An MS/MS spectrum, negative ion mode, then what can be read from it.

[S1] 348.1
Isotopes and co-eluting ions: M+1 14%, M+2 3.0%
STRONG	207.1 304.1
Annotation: Best ion formula, uncertain: C16H18N3O4S-. This scan alone may not settle the call. Retention time: 2840 s. Energy setting: 35.

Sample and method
Listed for the study as a whole: Jatropha curcas, blank sample
Instrument: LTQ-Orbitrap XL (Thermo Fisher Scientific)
Sample metadata: organism: Jatropha curcas; isolate: KDRI2022_SE15_JC0004; dev stage: stage 4; tissue: fruit
Dataset: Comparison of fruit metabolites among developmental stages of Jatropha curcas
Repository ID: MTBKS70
